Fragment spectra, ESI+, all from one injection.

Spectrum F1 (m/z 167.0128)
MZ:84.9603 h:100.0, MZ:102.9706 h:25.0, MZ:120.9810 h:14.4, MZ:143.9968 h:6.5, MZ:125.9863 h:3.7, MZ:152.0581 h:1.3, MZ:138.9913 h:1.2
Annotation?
Reads as inorganic or metal-containing ion. Observed at 5.2 min.

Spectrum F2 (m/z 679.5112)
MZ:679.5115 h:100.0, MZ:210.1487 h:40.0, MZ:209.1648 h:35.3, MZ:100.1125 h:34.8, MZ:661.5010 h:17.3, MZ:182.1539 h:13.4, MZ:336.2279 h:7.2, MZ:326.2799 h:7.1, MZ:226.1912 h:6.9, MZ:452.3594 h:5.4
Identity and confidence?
Tentatively O=C1CCCCC(=O)NCCCCCCNC(=O)CCCCC(=O)NCCCCCCNC(=O)CCCCC(=O)NCCCCCCN1 or a related isomer (C36H66N6O6, [M+H]+). Observed at 5.4 min.
Structure candidates for C36H66N6O6 [M+H]+, most likely first: 0.35 O=C1CCCCC(=O)NCCCCCCNC(=O)CCCCC(=O)NCCCCCCNC(=O)CCCCC(=O)NCCCCCCN1; 0.65 none of these
Peaks: 100.1125 C6H14N+; 182.1539 C11H20NO+; 209.1648 C12H21N2O+; 210.1487 C12H20NO2+; 226.1912 C12H24N3O+; 452.3594 C24H46N5O3+; 661.5010 C36H65N6O5+ (H2O lost); 679.5115 precursor

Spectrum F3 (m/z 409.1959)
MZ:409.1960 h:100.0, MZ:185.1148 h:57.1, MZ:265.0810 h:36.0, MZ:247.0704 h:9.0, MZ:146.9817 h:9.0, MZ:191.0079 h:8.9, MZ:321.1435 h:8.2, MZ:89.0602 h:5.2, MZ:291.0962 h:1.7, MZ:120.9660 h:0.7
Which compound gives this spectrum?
[M+Na]+ of C16H35O8P; best candidate, uncertain: bis[2-(2-butoxyethoxy)ethyl] hydrogen phosphate, CCCCOCCOCCOP(=O)(O)OCCOCCOCCCC. Observed at 6.6 min.
Structure candidates for C16H35O8P [M+Na]+, most likely first: 0.69 bis[2-(2-butoxyethoxy)ethyl] hydrogen phosphate, CCCCOCCOCCOP(=O)(O)OCCOCCOCCCC; 0.31 none of these
Peaks: 89.0602 C4H9O2+; 146.9817 C2H5NaO4P+; 185.1148 C8H18NaO3+; 191.0079 C4H9NaO5P+; 247.0704 C8H17NaO5P+; 265.0810 C8H19NaO6P+; 321.1435 C12H27NaO6P+ (C4H8O2 lost); 409.1960 precursor

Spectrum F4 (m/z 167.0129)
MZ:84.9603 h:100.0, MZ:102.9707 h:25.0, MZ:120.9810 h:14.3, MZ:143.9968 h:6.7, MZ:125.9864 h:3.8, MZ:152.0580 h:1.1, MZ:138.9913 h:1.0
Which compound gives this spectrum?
Reads as inorganic or metal-containing ion. Observed at 7.5 min.

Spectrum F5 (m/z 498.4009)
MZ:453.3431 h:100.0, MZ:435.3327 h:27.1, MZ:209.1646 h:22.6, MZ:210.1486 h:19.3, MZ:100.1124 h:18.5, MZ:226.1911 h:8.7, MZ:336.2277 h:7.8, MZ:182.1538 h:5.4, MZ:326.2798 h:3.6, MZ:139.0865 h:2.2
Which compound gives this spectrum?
Losses from the precursor: C2H7N to 453.3431. Low-mass fragments fit 100.1124 C6H14N+. Observed at 4.7 min.

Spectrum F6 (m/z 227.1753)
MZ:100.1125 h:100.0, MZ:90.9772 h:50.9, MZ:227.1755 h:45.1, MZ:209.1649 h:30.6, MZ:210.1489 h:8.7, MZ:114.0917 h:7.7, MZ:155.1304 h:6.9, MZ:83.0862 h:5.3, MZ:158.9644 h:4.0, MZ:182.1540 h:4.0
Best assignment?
[M+H]+ of C12H22N2O2; best candidate, uncertain: 1,8-diazacyclotetradecane-2,7-dione, O=C1CCCCC(=O)NCCCCCCN1. Observed at 4.6 min.
Structure candidates for C12H22N2O2 [M+H]+, most likely first: 0.51 1,8-diazacyclotetradecane-2,7-dione, O=C1CCCCC(=O)NCCCCCCN1; 0.49 none of these
Peaks: 83.0862 C6H11+; 100.1125 C6H14N+; 114.0917 C6H12NO+; 209.1649 C12H21N2O+ (H2O lost); 210.1489 C12H20NO2+ (NH3 lost); 227.1755 precursor

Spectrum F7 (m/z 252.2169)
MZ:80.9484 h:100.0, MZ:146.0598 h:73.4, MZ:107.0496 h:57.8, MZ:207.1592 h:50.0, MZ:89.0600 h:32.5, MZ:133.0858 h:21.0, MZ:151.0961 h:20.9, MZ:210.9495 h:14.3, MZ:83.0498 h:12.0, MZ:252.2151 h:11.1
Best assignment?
Losses from the precursor: C2H7N to 207.1592. Observed at 5.2 min.

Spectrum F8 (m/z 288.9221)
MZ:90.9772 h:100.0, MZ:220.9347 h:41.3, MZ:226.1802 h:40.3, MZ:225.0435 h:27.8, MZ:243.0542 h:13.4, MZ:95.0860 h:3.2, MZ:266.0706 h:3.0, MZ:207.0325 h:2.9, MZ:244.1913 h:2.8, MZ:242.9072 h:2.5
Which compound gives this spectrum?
Reads as inorganic or metal-containing ion. This scan alone may not settle the call. Observed at 7.4 min.

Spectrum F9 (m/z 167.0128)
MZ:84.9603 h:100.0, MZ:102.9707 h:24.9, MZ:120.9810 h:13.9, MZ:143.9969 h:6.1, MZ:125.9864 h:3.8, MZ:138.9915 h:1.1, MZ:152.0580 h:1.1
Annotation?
Reads as inorganic or metal-containing ion. Observed at 6.6 min.

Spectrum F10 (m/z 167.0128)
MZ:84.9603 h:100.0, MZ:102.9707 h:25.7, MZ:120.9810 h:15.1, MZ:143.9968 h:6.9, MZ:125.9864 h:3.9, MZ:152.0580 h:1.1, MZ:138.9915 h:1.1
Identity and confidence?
Reads as inorganic or metal-containing ion. Observed at 7.1 min.

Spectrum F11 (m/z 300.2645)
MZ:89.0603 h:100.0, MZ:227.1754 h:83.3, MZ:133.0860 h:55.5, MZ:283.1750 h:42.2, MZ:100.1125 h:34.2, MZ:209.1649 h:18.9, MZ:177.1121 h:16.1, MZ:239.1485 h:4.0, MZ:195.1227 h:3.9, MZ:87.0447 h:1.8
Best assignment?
Low-mass fragments fit 100.1125 C6H14N+, 89.0603 C4H9O2+. Observed at 2.8 min.

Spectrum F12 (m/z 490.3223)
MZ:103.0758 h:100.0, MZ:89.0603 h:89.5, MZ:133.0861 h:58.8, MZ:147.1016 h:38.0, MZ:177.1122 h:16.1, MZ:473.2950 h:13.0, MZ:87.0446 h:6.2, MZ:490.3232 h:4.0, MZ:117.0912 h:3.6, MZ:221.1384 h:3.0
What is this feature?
Likely COCCOCCOCCOCCOCCOCCOCCOCCOCCOCCO (C21H44O11, [M+NH4]+). Class: Organooxygen compounds. Observed at 4.6 min.
Structure candidates for C21H44O11 [M+NH4]+, most likely first: 0.75 COCCOCCOCCOCCOCCOCCOCCOCCOCCOCCO; 0.25 none of these
Peaks: 87.0446 C4H7O2+; 89.0603 C4H9O2+; 103.0758 C5H11O2+ from *CCOCCOC; 133.0861 C6H13O3+; 147.1016 C7H15O3+ from *CCOCCOCCOC; 177.1122 C8H17O4+; 490.3232 precursor

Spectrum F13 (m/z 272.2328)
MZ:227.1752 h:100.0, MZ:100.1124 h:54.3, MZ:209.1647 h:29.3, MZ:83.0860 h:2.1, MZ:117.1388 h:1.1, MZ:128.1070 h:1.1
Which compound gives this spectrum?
Losses from the precursor: C2H7N to 227.1752. Low-mass fragments fit 100.1124 C6H14N+. Observed at 3.1 min.

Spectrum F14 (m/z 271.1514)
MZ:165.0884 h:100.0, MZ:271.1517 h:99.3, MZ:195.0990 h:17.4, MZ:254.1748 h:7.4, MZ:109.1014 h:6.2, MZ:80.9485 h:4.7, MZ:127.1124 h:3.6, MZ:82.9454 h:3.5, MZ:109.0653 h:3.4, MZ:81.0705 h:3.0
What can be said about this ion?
Low-mass fragments fit 109.1014 C8H13+. Observed at 4.3 min.

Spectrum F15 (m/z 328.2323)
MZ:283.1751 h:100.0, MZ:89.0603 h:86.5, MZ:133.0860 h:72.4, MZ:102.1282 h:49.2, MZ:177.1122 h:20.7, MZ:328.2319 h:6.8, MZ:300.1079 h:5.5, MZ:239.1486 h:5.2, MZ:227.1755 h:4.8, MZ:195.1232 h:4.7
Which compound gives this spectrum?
Best ion formula, uncertain: C14H34NO7+. Observed at 2.9 min.
Peaks: 89.0603 C4H9O2+; 133.0860 C6H13O3+; 177.1122 C8H17O4+; 195.1232 C8H19O5+; 239.1486 C10H23O6+ (C4H11NO lost); 283.1751 C12H27O7+ (C2H7N lost); 328.2319 precursor

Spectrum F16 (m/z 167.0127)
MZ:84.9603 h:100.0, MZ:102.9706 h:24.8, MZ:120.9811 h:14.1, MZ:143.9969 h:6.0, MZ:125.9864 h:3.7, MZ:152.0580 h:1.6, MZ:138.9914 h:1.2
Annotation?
Reads as inorganic or metal-containing ion. Observed at 4.1 min.

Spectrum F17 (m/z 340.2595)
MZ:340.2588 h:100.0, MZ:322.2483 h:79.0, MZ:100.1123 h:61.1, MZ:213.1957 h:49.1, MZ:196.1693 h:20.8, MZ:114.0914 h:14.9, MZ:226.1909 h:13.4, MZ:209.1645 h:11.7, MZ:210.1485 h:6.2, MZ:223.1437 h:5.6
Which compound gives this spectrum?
Likely formula C18H33N3O3 ([M+H]+, ion C18H34N3O3+). Observed at 3.9 min.
Structure candidates for C18H33N3O3 [M+H]+, most likely first: 0.17 O=C1CCCCCNC(=O)CCCCC(=O)NCCCCCCN1 (in silico); 0.12 O=C1CCCCCNC(=O)CCCCCNC(=O)CCCCCN1; 0.71 none of these
Peaks: 100.1123 C6H14N+; 114.0914 C6H12NO+; 196.1693 C12H22NO+; 209.1645 C12H21N2O+; 210.1485 C12H20NO2+; 213.1957 C12H25N2O+; 223.1437 C12H19N2O2+; 340.2588 precursor

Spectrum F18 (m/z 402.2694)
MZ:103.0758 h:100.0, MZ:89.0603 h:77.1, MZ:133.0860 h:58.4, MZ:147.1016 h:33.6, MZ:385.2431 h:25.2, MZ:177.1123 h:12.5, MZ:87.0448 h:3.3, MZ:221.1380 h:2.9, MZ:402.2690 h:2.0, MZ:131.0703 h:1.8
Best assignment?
Likely COCCOCCOCCOCCOCCOCCOCCOCCO (C17H36O9, [M+NH4]+). Class: Organooxygen compounds. Observed at 4.2 min.
Structure candidates for C17H36O9 [M+NH4]+, most likely first: 0.77 COCCOCCOCCOCCOCCOCCOCCOCCO; 0.23 none of these
Peaks: 89.0603 C4H9O2+; 103.0758 C5H11O2+ from *CCOCCOC; 133.0860 C6H13O3+; 147.1016 C7H15O3+ from *CCOCCOCCOC; 177.1123 C8H17O4+; 385.2431 C17H37O9+ (NH3 lost); 402.2690 precursor

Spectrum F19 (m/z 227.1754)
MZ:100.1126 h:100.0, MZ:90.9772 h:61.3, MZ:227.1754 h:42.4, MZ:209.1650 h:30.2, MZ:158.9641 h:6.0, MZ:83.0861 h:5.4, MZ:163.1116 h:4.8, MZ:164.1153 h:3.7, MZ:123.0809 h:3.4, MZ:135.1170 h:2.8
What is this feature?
Likely formula C12H22N2O2 ([M+H]+, ion C12H23N2O2+). Observed at 5.2 min.
Structure candidates for C12H22N2O2 [M+H]+, most likely first: 0.37 1,8-diazacyclotetradecane-2,7-dione, O=C1CCCCC(=O)NCCCCCCN1; 0.63 none of these
Peaks: 83.0861 C6H11+; 100.1126 C6H14N+; 163.1116 C11H15O+ (CH8N2O lost); 209.1650 C12H21N2O+ (H2O lost); 227.1754 precursor

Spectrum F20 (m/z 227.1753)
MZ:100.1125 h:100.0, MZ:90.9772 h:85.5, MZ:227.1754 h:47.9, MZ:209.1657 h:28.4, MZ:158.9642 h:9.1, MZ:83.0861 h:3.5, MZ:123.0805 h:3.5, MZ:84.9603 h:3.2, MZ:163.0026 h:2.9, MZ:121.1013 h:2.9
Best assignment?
Best ion formula, uncertain: C12H23N2O2+. This spectrum alone may not be enough to confirm it. Observed at 7.1 min.
Peaks: 100.1125 C6H14N+; 209.1657 C12H21N2O+ (H2O lost); 227.1754 precursor

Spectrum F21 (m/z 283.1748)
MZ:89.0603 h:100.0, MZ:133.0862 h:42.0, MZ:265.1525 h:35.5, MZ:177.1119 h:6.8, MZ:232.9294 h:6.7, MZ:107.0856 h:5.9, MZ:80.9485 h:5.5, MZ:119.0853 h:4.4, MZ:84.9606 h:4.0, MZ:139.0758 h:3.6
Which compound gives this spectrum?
Likely Hexaethylene glycol, OCCOCCOCCOCCOCCOCCO (C12H26O7, [M+H]+). Observed at 3.0 min.
Structure candidates for C12H26O7 [M+H]+, most likely first: 0.80 Hexaethylene glycol, OCCOCCOCCOCCOCCOCCO; 0.20 none of these
Peaks: 89.0603 C4H9O2+ from *CCOCCO; 107.0856 C8H11+; 119.0853 C9H11+; 133.0862 C6H13O3+ from *CCOCCOCCO; 177.1119 C8H17O4+ from *CCOCCOCCOCCO

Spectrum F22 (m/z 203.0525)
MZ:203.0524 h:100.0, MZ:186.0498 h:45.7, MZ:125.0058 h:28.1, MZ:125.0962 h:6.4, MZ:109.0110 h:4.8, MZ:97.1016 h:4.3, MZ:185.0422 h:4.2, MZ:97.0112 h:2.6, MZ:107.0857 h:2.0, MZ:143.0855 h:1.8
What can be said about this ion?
[M+H]+ of C12H10OS; best candidate, uncertain: Diphenylsulfoxide, [O-][S+](c1ccccc1)c1ccccc1. Observed at 7.1 min.
Structure candidates for C12H10OS [M+H]+, most likely first: 0.64 Diphenylsulfoxide, [O-][S+](c1ccccc1)c1ccccc1; 0.36 none of these
Peaks: 97.0112 C5H5S+; 109.0110 C6H5S+ (C6H6O lost); 125.0058 C6H5OS+ (C6H6 lost); 185.0422 C12H9S+ (H2O lost); 186.0498 C12H10S+•; 203.0524 precursor

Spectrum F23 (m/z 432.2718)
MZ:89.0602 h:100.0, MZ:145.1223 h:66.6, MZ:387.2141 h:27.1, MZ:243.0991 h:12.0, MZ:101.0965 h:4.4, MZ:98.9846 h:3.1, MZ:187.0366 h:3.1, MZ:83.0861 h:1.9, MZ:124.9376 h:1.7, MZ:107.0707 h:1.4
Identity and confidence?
Likely formula C18H39O8P ([M+NH4]+, ion C18H43NO8P+). Observed at 6.6 min.
Structure candidates for C18H39O8P [M+NH4]+, most likely first: 0.30 bis[2-(2-butoxyethoxy)ethyl] ethyl phosphate, CCCCOCCOCCOP(=O)(OCC)OCCOCCOCCCC; 0.70 none of these
Peaks: 89.0602 C4H9O2+; 101.0965 C6H13O+; 145.1223 C8H17O2+; 243.0991 C8H20O6P+; 387.2141 C16H36O8P+ (C2H7N lost)

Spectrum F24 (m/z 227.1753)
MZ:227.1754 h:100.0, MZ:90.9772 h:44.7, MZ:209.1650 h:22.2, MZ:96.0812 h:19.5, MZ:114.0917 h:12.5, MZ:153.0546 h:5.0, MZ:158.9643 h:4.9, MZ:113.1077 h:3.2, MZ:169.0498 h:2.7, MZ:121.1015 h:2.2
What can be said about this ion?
Best ion formula, uncertain: C12H23N2O2+. Observed at 2.5 min.

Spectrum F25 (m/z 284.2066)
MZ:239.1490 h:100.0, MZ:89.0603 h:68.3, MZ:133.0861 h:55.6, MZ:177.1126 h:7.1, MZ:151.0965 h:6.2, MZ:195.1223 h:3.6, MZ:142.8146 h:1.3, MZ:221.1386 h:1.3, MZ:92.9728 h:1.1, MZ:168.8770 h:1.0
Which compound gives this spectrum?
[M+NH4]+ of C12H26O6; best candidate, uncertain: 3,6,9,12,15-Pentaoxaheptadecan-1-ol, CCOCCOCCOCCOCCOCCO. Observed at 2.4 min.
Structure candidates for C12H26O6 [M+NH4]+, most likely first: 0.55 3,6,9,12,15-Pentaoxaheptadecan-1-ol, CCOCCOCCOCCOCCOCCO; 0.45 none of these
Peaks: 89.0603 C4H9O2+; 133.0861 C6H13O3+; 151.0965 C6H15O4+; 239.1490 C10H23O6+ (C2H7N lost)

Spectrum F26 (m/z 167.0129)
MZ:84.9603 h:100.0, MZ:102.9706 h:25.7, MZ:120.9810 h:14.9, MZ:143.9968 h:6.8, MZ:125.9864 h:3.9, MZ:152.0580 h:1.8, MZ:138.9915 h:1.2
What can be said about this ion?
Reads as inorganic or metal-containing ion. Observed at 3.8 min.

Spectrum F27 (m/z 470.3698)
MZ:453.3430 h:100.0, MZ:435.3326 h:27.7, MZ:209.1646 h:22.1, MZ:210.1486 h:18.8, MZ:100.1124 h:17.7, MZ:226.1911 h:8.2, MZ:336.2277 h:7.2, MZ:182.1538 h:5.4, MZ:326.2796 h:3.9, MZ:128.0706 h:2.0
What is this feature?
The ion is C24H48N5O4+. Observed at 4.6 min.

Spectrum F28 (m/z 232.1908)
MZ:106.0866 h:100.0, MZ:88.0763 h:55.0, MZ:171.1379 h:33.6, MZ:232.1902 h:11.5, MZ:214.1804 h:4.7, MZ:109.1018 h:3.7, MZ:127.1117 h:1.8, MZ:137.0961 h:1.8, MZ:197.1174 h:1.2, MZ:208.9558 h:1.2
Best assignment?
Likely N,N-bis(2-hydroxyethyl)octanamide, CCCCCCCC(=O)N(CCO)CCO (C12H25NO3, [M+H]+). Observed at 6.4 min.
Structure candidates for C12H25NO3 [M+H]+, most likely first: 0.78 N,N-bis(2-hydroxyethyl)octanamide, CCCCCCCC(=O)N(CCO)CCO; 0.22 none of these
Peaks: 88.0763 C4H10NO+; 106.0866 C4H12NO2+ from *N(CCO)CCO; 171.1379 C10H19O2+ (C2H7NO lost); 214.1804 C12H24NO2+ (H2O lost); 232.1902 precursor

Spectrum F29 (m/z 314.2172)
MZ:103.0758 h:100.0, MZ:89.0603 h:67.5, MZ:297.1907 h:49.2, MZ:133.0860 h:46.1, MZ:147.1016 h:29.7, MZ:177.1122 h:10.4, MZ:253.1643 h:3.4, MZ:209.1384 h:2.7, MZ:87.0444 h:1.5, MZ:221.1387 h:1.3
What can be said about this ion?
Likely hexaethylene glycol monomethyl ether, COCCOCCOCCOCCOCCOCCO (C13H28O7, [M+NH4]+). Observed at 3.6 min.
Structure candidates for C13H28O7 [M+NH4]+, most likely first: 0.80 hexaethylene glycol monomethyl ether, COCCOCCOCCOCCOCCOCCO; 0.20 none of these
Peaks: 89.0603 C4H9O2+; 103.0758 C5H11O2+ from *CCOCCOC; 133.0860 C6H13O3+; 147.1016 C7H15O3+ from *CCOCCOCCOC; 297.1907 C13H29O7+ (NH3 lost)

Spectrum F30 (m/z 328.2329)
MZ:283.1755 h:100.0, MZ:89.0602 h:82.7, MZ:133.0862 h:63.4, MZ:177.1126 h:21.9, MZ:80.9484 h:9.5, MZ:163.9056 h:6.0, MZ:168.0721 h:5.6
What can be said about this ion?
Likely formula C14H30O7 ([M+NH4]+, ion C14H34NO7+). Class: Organooxygen compounds. Observed at 2.4 min.
Structure candidates for C14H30O7 [M+NH4]+, most likely first: 0.37 CCOCCOCCOCCOCCOCCOCCO; 0.63 none of these
Peaks: 89.0602 C4H9O2+; 133.0862 C6H13O3+; 177.1126 C8H17O4+; 283.1755 C12H27O7+ (C2H7N lost)

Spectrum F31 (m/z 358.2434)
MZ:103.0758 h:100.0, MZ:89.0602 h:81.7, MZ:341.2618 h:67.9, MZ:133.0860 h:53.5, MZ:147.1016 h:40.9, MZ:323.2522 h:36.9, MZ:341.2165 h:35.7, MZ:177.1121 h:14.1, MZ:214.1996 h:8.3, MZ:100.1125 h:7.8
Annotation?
Tentatively COCCOCCOCCOCCOCCOCCOCCO or a related isomer (C15H32O8, [M+NH4]+). Class: Organooxygen compounds. Observed at 3.9 min.
Structure candidates for C15H32O8 [M+NH4]+, most likely first: 0.42 COCCOCCOCCOCCOCCOCCOCCO; 0.58 none of these
Peaks: 89.0602 C4H9O2+; 103.0758 C5H11O2+; 133.0860 C6H13O3+; 147.1016 C7H15O3+; 177.1121 C8H17O4+

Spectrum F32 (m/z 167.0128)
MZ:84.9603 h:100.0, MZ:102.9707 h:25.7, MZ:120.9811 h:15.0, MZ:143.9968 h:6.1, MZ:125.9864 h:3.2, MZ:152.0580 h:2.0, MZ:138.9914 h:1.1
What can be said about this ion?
Reads as inorganic or metal-containing ion. Observed at 3.4 min.

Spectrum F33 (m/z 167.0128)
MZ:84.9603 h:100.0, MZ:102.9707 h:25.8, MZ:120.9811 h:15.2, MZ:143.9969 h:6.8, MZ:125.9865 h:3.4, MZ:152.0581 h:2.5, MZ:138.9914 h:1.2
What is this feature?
Reads as inorganic or metal-containing ion. Observed at 2.7 min.

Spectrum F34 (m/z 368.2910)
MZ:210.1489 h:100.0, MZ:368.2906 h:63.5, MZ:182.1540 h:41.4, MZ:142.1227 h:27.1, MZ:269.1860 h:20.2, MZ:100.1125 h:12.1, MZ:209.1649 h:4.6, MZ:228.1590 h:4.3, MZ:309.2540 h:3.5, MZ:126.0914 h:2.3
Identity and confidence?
Likely formula C20H37N3O3 ([M+H]+, ion C20H38N3O3+). Observed at 5.9 min.
Structure candidates for C20H37N3O3 [M+H]+, most likely first: 0.12 CCNC(=O)C(CC(C)C)NC(=O)CCCCCCC1CNCC(=O)C1; 0.88 none of these
Peaks: 100.1125 C6H14N+; 142.1227 C8H16NO+; 182.1540 C11H20NO+; 209.1649 C12H21N2O+; 210.1489 C12H20NO2+; 228.1590 C12H22NO3+; 269.1860 C14H25N2O3+ (C6H13N lost); 368.2906 precursor

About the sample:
Source given for the study: environmental samples
MS platform: Q Exactive
Preparation in this study: XAD resin in situ extraction of marine sediment; methanol elution; LC-MS/MS on Q Exactive.
Material: marine sediment
Extract: XAD resin in situ extraction
Dataset: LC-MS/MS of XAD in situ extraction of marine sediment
Tags: XAD resine, Marine sediment, LC-MS/MS
Repository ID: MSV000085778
